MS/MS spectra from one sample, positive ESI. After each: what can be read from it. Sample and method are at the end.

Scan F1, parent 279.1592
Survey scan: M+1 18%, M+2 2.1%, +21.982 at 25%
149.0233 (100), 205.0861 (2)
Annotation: Tentatively Dibutyl phthalate, CCCCOC(=O)c1ccccc1C(=O)OCCCC or a related isomer (C16H22O4, [M+H]+). Likely class: Benzene and substituted derivatives. It comes off at 582 s. Collision energy 30.
Possible structures for C16H22O4 [M+H]+ (probability): Dibutyl phthalate, CCCCOC(=O)c1ccccc1C(=O)OCCCC, p=0.44 | Diisobutyl phthalate, CC(C)COC(=O)c1ccccc1C(=O)OCC(C)C, p=0.06 | Octyl hydrogen phthalate, CCCCCCCCOC(=O)c1ccccc1C(=O)O, p=0.05 | not listed, p=0.45
Peaks: m/z 149.0233 C8H5O3+

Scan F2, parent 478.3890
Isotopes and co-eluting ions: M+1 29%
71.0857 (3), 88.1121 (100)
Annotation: Ion formula probably C29H52NO4+. It comes off at 582 s. Collision energy 30.
Peaks: m/z 88.1121 C5H14N+

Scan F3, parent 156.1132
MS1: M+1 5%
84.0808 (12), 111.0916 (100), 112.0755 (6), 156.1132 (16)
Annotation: C7H14N3O+; most likely C7H13N3O as [M+H]+. No structure assigned. It comes off at 583 s. Collision energy 30.
Peaks: m/z 84.0808 C5H10N+ | m/z 111.0916 C6H11N2+ | m/z 112.0755 C6H10NO+ | m/z 156.1132 C7H14N3O+ precursor

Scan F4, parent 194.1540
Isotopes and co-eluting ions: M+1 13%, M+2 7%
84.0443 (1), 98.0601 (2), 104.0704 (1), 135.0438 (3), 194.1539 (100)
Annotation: Ion formula probably C12H20NO+. The call may need more than this one scan. It comes off at 583 s. Collision energy 30.

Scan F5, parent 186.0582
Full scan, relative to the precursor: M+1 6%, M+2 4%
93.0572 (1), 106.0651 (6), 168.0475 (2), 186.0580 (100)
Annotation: Ion formula probably C8H12NO2S+. The call may need more than this one scan. It comes off at 581 s. Collision energy 30.
Peaks: m/z 93.0572 C6H7N+• | m/z 106.0651 C7H8N+ | m/z 168.0475 C8H10NOS+ | m/z 186.0580 C8H12NO2S+ precursor

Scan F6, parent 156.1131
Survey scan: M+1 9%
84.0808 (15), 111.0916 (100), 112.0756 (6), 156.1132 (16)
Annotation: C7H14N3O+; most likely C7H13N3O as [M+H]+. No structure assigned. It comes off at 580 s. Collision energy 30.
Peaks: m/z 84.0808 C5H10N+ | m/z 111.0916 C6H11N2+ | m/z 112.0756 C6H10NO+ | m/z 156.1132 C7H14N3O+ precursor

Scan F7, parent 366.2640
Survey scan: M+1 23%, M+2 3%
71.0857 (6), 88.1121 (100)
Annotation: Ion formula probably C21H36NO4+. It comes off at 581 s. Collision energy 30.
Peaks: m/z 71.0857 C5H11+ | m/z 88.1121 C5H14N+

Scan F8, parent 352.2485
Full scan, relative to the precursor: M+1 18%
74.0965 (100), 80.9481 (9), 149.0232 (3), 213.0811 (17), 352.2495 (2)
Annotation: Ion formula probably C20H34NO4+. It comes off at 583 s. Collision energy 30.
Peaks: m/z 74.0965 C4H12N+ | m/z 352.2495 C20H34NO4+ precursor

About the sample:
Organism or sample type: Homo sapiens
Instrument: Thermo Q Exactive HF hybrid Orbitrap
Material: iPSC-derived cardiomyocytes
Time: 6 days
Treatment: fatty acid supplementation
Method: reversed phase C18, positive mode
Mass range: lowmz
Genotype: HADHA mutant
Data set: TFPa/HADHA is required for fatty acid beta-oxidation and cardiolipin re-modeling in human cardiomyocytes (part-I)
